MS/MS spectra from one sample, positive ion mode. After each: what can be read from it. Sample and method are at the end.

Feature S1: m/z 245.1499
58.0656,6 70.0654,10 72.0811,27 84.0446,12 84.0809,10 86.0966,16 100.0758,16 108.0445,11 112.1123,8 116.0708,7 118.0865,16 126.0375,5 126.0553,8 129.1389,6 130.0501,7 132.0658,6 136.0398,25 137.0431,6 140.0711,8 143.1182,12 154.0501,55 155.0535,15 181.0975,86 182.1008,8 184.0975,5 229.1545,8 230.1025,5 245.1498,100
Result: Ion formula probably C11H21N2O4+. Eluted at 0.5 min.
Fragment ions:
58.0656 = C3H8N+
70.0654 = C4H8N+
72.0811 = C4H10N+
84.0446 = C4H6NO+
84.0809 = C5H10N+
86.0966 = C5H12N+
100.0758 = C5H10NO+
108.0445 = C6H6NO+
112.1123 = C7H14N+
116.0708 = C5H10NO2+
118.0865 = C5H12NO2+
126.0553 = C6H8NO2+
129.1389 = C7H17N2+
130.0501 = C5H8NO3+
132.0658 = C5H10NO3+
140.0711 = C7H10NO2+
143.1182 = C7H15N2O+
181.0975 = C9H13N2O2+
184.0975 = C9H14NO3+
245.1498 = precursor

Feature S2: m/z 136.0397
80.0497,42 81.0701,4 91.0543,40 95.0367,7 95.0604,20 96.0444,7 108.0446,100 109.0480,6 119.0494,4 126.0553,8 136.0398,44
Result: Likely 5-Aminosalicylic acid, Nc1ccc(O)c(C(=O)O)c1 or a close isomer (C7H7NO3, [M+H-H2O]+). Likely class: Benzene and substituted derivatives. Eluted at 0.5 min.
Fragment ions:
80.0497 = C5H6N+
108.0446 = C6H6NO+
136.0398 = precursor
Candidates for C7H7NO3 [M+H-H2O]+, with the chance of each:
0.31 5-Aminosalicylic acid, Nc1ccc(O)c(C(=O)O)c1
0.06 3-Hydroxyanthranilic acid, Nc1c(O)cccc1C(=O)O
0.04 3-aminosalicylic acid, Nc1cccc(C(=O)O)c1O
0.59 other

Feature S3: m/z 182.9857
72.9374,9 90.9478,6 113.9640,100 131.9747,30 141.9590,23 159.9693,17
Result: Reads as inorganic or metal-containing ion. Eluted at 0.6 min.

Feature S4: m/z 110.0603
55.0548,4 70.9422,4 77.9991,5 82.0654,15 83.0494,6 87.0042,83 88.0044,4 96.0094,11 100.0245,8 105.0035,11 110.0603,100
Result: Ion formula probably C6H8NO+. This scan alone may not settle the call. Eluted at 0.7 min.

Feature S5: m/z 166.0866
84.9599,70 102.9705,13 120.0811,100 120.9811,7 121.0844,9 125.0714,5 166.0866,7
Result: [M+H]+ of C9H11NO2, probably Phenylalanine, NC(Cc1ccccc1)C(=O)O. Eluted at 0.7 min.
Fragment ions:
120.0811 = C8H10N+ phenylalanine immonium
166.0866 = precursor
Candidates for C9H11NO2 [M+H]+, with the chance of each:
0.82 Phenylalanine, NC(Cc1ccccc1)C(=O)O
0.18 other

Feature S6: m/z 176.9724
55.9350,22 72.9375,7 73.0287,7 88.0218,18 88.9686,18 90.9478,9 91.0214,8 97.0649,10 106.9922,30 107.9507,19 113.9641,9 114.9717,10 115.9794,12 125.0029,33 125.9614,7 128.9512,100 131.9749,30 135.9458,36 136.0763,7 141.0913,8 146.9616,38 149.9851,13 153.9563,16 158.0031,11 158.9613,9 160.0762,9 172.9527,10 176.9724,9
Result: Reads as inorganic or metal-containing ion. Eluted at 0.7 min.

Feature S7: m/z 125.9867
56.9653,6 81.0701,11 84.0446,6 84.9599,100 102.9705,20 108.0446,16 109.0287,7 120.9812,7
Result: Probably not a sample metabolite as such: calcium adduct ion, CaC3H4NO2+. Eluted at 0.7 min.

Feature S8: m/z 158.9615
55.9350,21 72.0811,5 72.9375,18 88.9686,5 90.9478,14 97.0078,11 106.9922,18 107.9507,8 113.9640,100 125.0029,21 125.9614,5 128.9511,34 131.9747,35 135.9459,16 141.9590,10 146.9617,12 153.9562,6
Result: Reads as inorganic or metal-containing ion. Eluted at 0.7 min.

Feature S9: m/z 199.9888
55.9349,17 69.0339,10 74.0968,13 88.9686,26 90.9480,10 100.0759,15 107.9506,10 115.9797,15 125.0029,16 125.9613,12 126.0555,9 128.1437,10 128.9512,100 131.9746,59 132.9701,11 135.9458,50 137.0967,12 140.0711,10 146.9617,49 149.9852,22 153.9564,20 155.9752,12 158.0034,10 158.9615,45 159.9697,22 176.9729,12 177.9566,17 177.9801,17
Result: Reads as inorganic or metal-containing ion. Eluted at 0.8 min.

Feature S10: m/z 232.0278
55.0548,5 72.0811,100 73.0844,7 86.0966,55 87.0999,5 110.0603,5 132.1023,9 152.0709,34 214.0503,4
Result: The ion is C8H10NO5S+. This scan alone may not settle the call. Eluted at 0.8 min.

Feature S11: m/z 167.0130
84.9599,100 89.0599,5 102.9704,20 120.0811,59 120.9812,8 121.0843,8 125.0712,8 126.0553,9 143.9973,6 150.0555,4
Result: Probably not a sample metabolite as such: calcium adduct ion, CaC5H7N2O2+. Eluted at 0.8 min.

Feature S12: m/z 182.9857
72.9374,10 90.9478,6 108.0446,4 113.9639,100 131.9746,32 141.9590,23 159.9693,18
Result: Reads as inorganic or metal-containing ion. Eluted at 0.8 min.

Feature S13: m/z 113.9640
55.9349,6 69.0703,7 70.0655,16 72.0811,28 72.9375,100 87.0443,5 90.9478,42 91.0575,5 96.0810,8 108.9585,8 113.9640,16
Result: Probably not a sample metabolite as such: iron adduct ion, FeC2H4NO+. Eluted at 0.8 min.

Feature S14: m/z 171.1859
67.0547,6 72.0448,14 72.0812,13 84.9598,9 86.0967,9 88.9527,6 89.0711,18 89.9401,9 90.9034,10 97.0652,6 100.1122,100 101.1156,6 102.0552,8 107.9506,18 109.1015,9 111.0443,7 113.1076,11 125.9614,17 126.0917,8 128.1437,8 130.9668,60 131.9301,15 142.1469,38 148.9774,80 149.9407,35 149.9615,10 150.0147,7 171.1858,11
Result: The ion is C10H23N2+. This scan alone may not settle the call. Some main peaks are unassigned, so the spectrum may be mixed. Eluted at 0.9 min.

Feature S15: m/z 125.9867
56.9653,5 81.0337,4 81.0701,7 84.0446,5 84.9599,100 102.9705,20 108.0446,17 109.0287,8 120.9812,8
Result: Probably not a sample metabolite as such: calcium adduct ion, CaC3H4NO2+. Eluted at 0.9 min.

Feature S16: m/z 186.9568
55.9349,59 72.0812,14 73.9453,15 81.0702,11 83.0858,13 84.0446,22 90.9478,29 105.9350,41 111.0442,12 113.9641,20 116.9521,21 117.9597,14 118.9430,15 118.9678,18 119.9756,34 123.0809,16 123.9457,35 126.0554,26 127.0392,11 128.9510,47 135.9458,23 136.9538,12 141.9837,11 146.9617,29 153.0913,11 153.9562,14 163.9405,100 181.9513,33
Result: Reads as inorganic or metal-containing ion. Eluted at 0.9 min.

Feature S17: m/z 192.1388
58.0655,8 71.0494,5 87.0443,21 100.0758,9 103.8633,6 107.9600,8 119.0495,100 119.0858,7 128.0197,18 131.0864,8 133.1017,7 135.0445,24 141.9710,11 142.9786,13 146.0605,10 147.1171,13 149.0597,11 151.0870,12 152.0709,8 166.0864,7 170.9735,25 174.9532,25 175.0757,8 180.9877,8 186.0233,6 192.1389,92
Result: The ion is C12H18NO+. Eluted at 0.9 min.

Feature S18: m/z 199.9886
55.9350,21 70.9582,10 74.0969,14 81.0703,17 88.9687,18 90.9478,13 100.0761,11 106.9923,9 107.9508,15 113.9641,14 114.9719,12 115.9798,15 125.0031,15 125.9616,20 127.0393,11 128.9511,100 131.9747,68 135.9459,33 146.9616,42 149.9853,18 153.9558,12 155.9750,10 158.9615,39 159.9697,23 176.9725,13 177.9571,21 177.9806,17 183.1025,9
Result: Reads as inorganic or metal-containing ion. Eluted at 0.9 min.

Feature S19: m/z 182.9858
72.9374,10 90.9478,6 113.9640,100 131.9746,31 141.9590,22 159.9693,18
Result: Reads as inorganic or metal-containing ion. Eluted at 1.0 min.

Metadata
Source: Homo sapiens
Acquired on: Q Exactive
Preparation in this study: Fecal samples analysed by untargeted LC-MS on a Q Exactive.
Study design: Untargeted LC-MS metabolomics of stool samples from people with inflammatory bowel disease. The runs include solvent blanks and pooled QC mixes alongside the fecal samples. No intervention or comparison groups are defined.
Clinical group: inflammatory bowel disease
Material: feces
Data set: IBD Stool Samples Metabolomics
